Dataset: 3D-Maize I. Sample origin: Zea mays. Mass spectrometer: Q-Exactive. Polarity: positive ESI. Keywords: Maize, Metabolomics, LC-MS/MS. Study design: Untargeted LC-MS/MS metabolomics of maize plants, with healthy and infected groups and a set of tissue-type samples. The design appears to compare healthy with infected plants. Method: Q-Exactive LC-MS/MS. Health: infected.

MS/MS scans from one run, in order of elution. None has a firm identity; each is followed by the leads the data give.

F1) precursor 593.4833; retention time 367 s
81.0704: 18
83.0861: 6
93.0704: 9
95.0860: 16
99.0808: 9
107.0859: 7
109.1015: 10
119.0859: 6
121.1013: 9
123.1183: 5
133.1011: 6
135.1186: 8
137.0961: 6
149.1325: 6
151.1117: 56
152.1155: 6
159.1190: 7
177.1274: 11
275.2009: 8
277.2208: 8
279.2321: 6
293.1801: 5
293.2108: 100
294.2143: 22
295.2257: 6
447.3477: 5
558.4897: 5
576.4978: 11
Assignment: Small ions: 149.1325 C11H17+, 133.1011 C10H13+, 121.1013 C9H13+, 119.0859 C9H11+, 109.1015 C8H13+, 107.0859 C8H11+, 99.0808 C6H11O+, 95.0860 C7H11+, 93.0704 C7H9+, 83.0861 C6H11+, 81.0704 C6H9+.

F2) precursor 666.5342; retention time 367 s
79.0548: 26 "C6H7+"
81.0704: 95 "C6H9+"
83.0861: 29 "C6H11+"
93.0703: 47 "C7H9+"
95.0859: 84 "C7H11+"
97.1015: 26 "C7H13+"
99.0820: 21
105.0701: 26 "C8H9+"
107.0859: 40 "C8H11+"
109.1015: 81 "C8H13+"
119.0858: 33 "C9H11+"
121.1013: 47 "C9H13+"
123.1169: 21 "C9H15+"
125.0977: 21
133.1012: 32 "C10H13+"
135.1171: 37 "C10H15+"
147.1169: 29 "C11H15+"
149.1325: 25 "C11H17+"
151.1116: 33 "C10H15O+"
161.1325: 25 "C12H17+"
227.1312: 28 "C15H17NO+•"
277.2162: 60 "C18H29O2+"
293.2111: 32 "C18H29O3+"
337.2731: 100 "C21H37O3+"
338.2768: 29
351.2519: 34
491.3728: 67 "C30H51O5+"
613.4829: 27 "C39H65O5+ (2 H2O + NH3 lost)"
Assignment: Best ion formula, uncertain: C39H72NO7+.

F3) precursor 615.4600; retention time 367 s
81.0706: 6 "C6H9+"
83.0870: 7
95.0870: 7
97.1027: 4
107.0870: 3
109.1015: 5 "C8H13+"
111.1180: 2
121.1027: 4
123.1179: 2
135.1186: 4
138.0567: 3
145.0284: 4 "C9H5O2+"
177.0546: 27 "C10H9O3+"
191.1825: 3
195.0991: 33 "C9H16NaO3+"
196.1056: 3
209.1926: 4
227.2042: 6
235.1302: 19 "C12H20NaO3+"
236.1378: 3
277.2202: 3
281.2467: 4 "C16H34NaO2+"
293.2156: 3
303.2295: 5 "C18H32NaO2+"
335.2191: 81 "C18H32NaO4+"
336.2224: 16
339.2563: 3
615.4583: 100 "precursor"
Assignment: Likely formula C36H64O6 ([M+Na]+, ion C36H64NaO6+).

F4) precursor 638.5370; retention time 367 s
81.0705: 44 "C6H9+"
83.0869: 17
93.0713: 29
95.0860: 35 "C7H11+"
97.1018: 19 "C7H13+"
107.0859: 30 "C8H11+"
109.1015: 51 "C8H13+"
119.0870: 17
121.1014: 25 "C9H13+"
123.1185: 17
133.1013: 23 "C10H13+"
135.1185: 24
137.0960: 18 "C9H13O+"
149.1325: 28 "C11H17+"
151.1139: 50
155.1088: 18
159.1170: 19 "C12H15+"
173.1197: 49 "C12H15N+•"
177.1275: 19 "C12H17O+"
195.1382: 46 "C12H19O2+"
275.2054: 17
277.2161: 100 "C18H29O2+"
291.1953: 37 "C18H27O3+"
293.2109: 85 "C18H29O3+"
294.2145: 22
295.2270: 34 "C18H31O3+"
309.2421: 43 "C19H33O3+"
311.2998: 16
Assignment: Best ion formula, uncertain: C38H72NO6+.

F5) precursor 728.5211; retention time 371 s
79.0550: 10 "C6H7+"
81.0705: 37 "C6H9+"
83.0861: 8 "C6H11+"
91.0558: 5
93.0704: 13 "C7H9+"
95.0860: 39 "C7H11+"
97.1017: 7 "C7H13+"
105.0702: 5 "C8H9+"
107.0858: 8 "C8H11+"
109.1016: 20 "C8H13+"
113.0003: 5 "CH6O4P+"
119.0872: 5
121.1015: 10 "C9H13+"
123.1171: 10 "C9H15+"
133.1012: 8 "C10H13+"
135.1171: 9 "C10H15+"
137.1327: 5 "C10H17+"
144.0812: 5
147.1189: 5
149.1344: 5
169.0261: 12 "C4H10O5P+"
184.0735: 12 "C5H15NO4P+"
263.2371: 8 "C18H31O+"
573.4882: 6 "C37H65O4+"
575.5035: 9 "C37H67O4+"
599.5034: 100 "C39H67O4+"
600.5069: 49
601.5161: 28
Assignment: Likely CCCCCC=CCC=CCCCCCCCC(=O)OCC(COP(=O)(O)OC)OC(=O)CCCCCCCC=CCC=CCCCCC or a close isomer (C40H71O8P, [M+NH4]+).
Structure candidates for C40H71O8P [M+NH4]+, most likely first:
72% CCCCCC=CCC=CCCCCCCCC(=O)OCC(COP(=O)(O)OC)OC(=O)CCCCCCCC=CCC=CCCCCC
3% CCC=CCC=CCC=CCCCCCCCCCC(=O)OC(COC(=O)CCCCCCCC=CCCCCCC)COP(=O)(O)OC
25% not listed

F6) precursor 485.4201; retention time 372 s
79.0549: 7 "C6H7+"
81.0705: 23 "C6H9+"
83.0861: 23 "C6H11+"
85.1016: 8 "C6H13+"
87.0446: 9 "C4H7O2+"
93.0703: 15 "C7H9+"
95.0860: 33 "C7H11+"
97.0653: 14 "C6H9O+"
97.1016: 23 "C7H13+"
107.0859: 19 "C8H11+"
109.1015: 28 "C8H13+"
111.0807: 12 "C7H11O+"
111.1171: 13 "C8H15+"
121.1014: 37 "C9H13+"
123.1171: 9 "C9H15+"
125.0962: 9 "C8H13O+"
135.1168: 48 "C10H15+"
136.1203: 6
139.1117: 12 "C9H15O+"
149.1325: 20 "C11H17+"
153.1273: 7 "C10H17O+"
191.1793: 100 "C14H23+"
192.1828: 19
209.1899: 76 "C14H25O+"
210.1933: 14
227.2004: 9 "C14H27O2+"
241.2160: 52 "C15H29O2+"
242.2192: 11
Assignment: Likely formula C29H56O5 ([M+H]+, ion C29H57O5+).
Structure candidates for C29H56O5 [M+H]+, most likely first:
11% CCCCCCCCCCCC(O)CC(=O)OC(CCCCCCCCCCC)CC(=O)OC (in silico)
89% not listed

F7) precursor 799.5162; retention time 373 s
134.0983: 1
151.0391: 1 "C8H7O3+"
169.0470: 3 "C6H10NaO4+"
184.0762: 3
187.0577: 4 "C6H12NaO5+"
244.1327: 2
267.1931: 3 "C14H28NaO3+"
315.0705: 1
315.1049: 25 "C12H20NaO8+"
316.1078: 3
333.1155: 8 "C12H22NaO9+"
334.1257: 1
413.2500: 2 "C29H33O2+"
507.4010: 4 "C29H56NaO5+"
508.4173: 1
559.3087: 8 "C26H48NaO11+"
560.3137: 2
653.4594: 4 "C35H66NaO9+"
654.4773: 1
799.5173: 100 "precursor"
Assignment: Best ion formula, uncertain: C41H76NaO13+.

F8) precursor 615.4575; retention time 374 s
81.0714: 1
95.0869: 1
97.1023: 1 "C7H13+"
109.1024: 1 "C8H13+"
173.1194: 1
317.2084: 13 "C18H30NaO3+"
318.2119: 4
321.2419: 3
333.2074: 1 "C20H29O4+"
335.2252: 2
615.4591: 100 "precursor"
Assignment: Best ion formula, uncertain: C36H64NaO6+.

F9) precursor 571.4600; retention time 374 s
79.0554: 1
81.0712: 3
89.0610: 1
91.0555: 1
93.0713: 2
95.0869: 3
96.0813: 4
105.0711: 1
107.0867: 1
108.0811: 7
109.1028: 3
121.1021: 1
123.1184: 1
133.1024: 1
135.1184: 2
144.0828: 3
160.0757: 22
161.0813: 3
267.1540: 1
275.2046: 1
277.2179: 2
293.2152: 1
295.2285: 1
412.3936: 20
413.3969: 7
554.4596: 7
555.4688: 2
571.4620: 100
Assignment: Small ions: 108.0811 C7H10N+, 96.0813 C6H10N+.

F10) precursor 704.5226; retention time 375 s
79.0556: 4
81.0704: 30 "C6H9+"
83.0869: 9
85.0774: 3
85.1017: 8 "C6H13+"
93.0704: 6 "C7H9+"
95.0860: 27 "C7H11+"
97.1017: 7 "C7H13+"
107.0871: 5
109.1016: 17 "C8H13+"
112.0872: 12
121.1014: 6 "C9H13+"
123.1169: 7 "C9H15+"
133.1030: 3
135.1186: 4
137.1343: 3
149.1345: 4
151.1137: 4
169.0259: 10 "C4H10O5P+"
239.2407: 4
293.2107: 10 "C18H29O3+"
339.2944: 3
367.2452: 8
423.2777: 3
575.5030: 100 "C37H67O4+"
576.5063: 52
577.5112: 10
704.5271: 6 "precursor"
Assignment: Likely formula C38H71O8P ([M+NH4]+, ion C38H75NO8P+).
Structure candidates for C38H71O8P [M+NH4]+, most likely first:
30% CCCCCC=CCC=CCCCCCCCC(=O)OC(COC(=O)CCCCCCCCCCCCCCC)COP(=O)(O)OC
4% CCCCCC=CCC=CCCCCCCCC(=O)OCC(COP(=O)(O)OC)OC(=O)CCCCCCCCCCCCCCC (in silico)
66% not listed

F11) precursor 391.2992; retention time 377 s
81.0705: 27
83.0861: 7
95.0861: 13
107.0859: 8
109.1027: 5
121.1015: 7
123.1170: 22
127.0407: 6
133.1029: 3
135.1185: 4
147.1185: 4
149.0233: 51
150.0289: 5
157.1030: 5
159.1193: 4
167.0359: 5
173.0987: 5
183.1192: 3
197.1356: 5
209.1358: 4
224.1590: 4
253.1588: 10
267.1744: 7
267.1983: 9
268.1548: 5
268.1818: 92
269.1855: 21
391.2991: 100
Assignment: Small ions: 123.1170 C9H15+, 121.1015 C9H13+, 107.0859 C8H11+, 95.0861 C7H11+, 83.0861 C6H11+, 81.0705 C6H9+.

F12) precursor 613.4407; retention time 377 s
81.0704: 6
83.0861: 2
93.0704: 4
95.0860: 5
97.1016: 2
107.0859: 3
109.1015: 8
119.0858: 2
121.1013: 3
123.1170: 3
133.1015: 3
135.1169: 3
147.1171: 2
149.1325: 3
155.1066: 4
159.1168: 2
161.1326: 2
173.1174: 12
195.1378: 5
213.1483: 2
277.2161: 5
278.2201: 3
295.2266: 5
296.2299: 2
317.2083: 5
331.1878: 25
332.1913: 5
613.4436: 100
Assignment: Small ions: 161.1326 C12H17+, 159.1168 C12H15+, 149.1325 C11H17+, 147.1171 C11H15+, 135.1169 C10H15+, 133.1015 C10H13+, 123.1170 C9H15+, 121.1013 C9H13+, 119.0858 C9H11+, 109.1015 C8H13+, 107.0859 C8H11+, 97.1016 C7H13+, 95.0860 C7H11+, 93.0704 C7H9+, 83.0861 C6H11+, 81.0704 C6H9+. Candidate ion formulas, none certain: C33H61N2O8+ 0.15.

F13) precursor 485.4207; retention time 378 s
81.0705: 25 "C6H9+"
83.0861: 25 "C6H11+"
87.0445: 10 "C4H7O2+"
93.0704: 14 "C7H9+"
95.0860: 34 "C7H11+"
97.0653: 17 "C6H9O+"
97.1016: 23 "C7H13+"
107.0860: 21 "C8H11+"
109.1015: 32 "C8H13+"
111.0808: 11 "C7H11O+"
111.1171: 16 "C8H15+"
121.1014: 36 "C9H13+"
123.1170: 11 "C9H15+"
125.0963: 10 "C8H13O+"
135.1169: 45 "C10H15+"
136.1205: 8
139.1118: 12 "C9H15O+"
149.1325: 19 "C11H17+"
153.1275: 8 "C10H17O+"
191.1794: 100 "C14H23+"
192.1828: 20
209.1900: 79 "C14H25O+"
210.1934: 15
227.2004: 10 "C14H27O2+"
241.2161: 54 "C15H29O2+"
242.2198: 11
444.3838: 8
485.4274: 14
Assignment: Likely formula C29H56O5 ([M+H]+, ion C29H57O5+).
Structure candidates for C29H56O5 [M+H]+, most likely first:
11% CCCCCCCCCCCC(O)CC(=O)OC(CCCCCCCCCCC)CC(=O)OC (in silico)
89% not listed

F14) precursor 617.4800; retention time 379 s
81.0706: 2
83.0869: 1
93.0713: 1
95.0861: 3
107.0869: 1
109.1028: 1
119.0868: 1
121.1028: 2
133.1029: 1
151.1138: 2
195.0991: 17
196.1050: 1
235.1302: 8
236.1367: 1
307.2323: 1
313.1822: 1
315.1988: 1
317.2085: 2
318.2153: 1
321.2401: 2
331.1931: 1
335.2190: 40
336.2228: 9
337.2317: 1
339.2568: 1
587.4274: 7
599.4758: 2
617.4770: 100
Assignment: Small ions: 95.0861 C7H11+, 81.0706 C6H9+.

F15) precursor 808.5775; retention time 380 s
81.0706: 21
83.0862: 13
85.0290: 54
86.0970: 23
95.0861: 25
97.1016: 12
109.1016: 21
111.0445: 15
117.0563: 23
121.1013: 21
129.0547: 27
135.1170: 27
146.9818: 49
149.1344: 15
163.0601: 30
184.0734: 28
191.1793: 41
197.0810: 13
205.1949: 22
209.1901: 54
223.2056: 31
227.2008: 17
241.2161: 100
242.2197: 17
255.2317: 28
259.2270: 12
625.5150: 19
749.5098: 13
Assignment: Small ions: 135.1170 C10H15+, 129.0547 C6H9O3+, 121.1013 C9H13+, 111.0445 C6H7O2+, 109.1016 C8H13+, 97.1016 C7H13+, 95.0861 C7H11+, 86.0970 C5H12N+, 85.0290 C4H5O2+, 83.0862 C6H11+, 81.0706 C6H9+.

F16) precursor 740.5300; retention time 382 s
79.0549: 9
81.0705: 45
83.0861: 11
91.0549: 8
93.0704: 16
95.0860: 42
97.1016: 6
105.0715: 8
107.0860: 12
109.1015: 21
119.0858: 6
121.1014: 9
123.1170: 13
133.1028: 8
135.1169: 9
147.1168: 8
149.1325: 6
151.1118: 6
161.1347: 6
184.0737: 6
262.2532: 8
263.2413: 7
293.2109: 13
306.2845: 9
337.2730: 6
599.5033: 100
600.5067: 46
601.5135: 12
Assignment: Small ions: 149.1325 C11H17+, 147.1168 C11H15+, 135.1169 C10H15+, 123.1170 C9H15+, 121.1014 C9H13+, 119.0858 C9H11+, 109.1015 C8H13+, 107.0860 C8H11+, 97.1016 C7H13+, 95.0860 C7H11+, 93.0704 C7H9+, 91.0549 C7H7+, 83.0861 C6H11+, 81.0705 C6H9+, 79.0549 C6H7+.

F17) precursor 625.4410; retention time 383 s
81.0705: 5 "C6H9+"
83.0868: 2
93.0703: 3 "C7H9+"
95.0860: 5 "C7H11+"
97.1027: 2
107.0859: 3 "C8H11+"
109.1015: 5 "C8H13+"
119.0873: 2
121.1016: 3 "C9H13+"
123.1184: 2
133.1012: 2 "C10H13+"
135.1169: 3 "C10H15+"
149.1326: 2 "C11H17+"
151.1136: 2
155.1087: 2
173.1195: 4 "C12H15N+•"
277.2163: 5 "C18H29O2+"
278.2194: 3
279.2308: 2
291.1945: 2
309.2473: 3
310.2471: 2
317.2098: 2
319.2243: 3 "C15H31N2O5+"
331.2240: 13 "C16H31N2O5+"
345.2034: 29 "C16H29N2O6+"
346.2068: 7
625.4431: 100 "precursor"
Assignment: Best ion formula, uncertain: C34H61N2O8+.

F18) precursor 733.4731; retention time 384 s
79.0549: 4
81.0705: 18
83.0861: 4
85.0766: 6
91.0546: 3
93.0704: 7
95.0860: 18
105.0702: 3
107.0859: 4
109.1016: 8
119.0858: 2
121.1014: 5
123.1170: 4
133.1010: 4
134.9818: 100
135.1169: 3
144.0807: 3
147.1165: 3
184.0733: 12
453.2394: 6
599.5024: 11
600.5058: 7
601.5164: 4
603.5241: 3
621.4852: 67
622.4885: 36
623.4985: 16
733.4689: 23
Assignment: Small ions: 121.1014 C9H13+, 109.1016 C8H13+, 95.0860 C7H11+, 93.0704 C7H9+, 85.0766 C4H9N2+, 81.0705 C6H9+.

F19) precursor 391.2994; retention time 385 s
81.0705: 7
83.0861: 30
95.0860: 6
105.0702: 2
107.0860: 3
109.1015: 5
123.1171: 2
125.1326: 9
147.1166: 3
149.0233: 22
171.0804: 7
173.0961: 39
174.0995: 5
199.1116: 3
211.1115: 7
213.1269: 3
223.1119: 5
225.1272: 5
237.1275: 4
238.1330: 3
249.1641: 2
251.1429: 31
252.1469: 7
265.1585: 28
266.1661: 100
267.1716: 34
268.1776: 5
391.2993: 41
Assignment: Small ions: 125.1326 C9H17+, 95.0860 C7H11+, 83.0861 C6H11+, 81.0705 C6H9+.
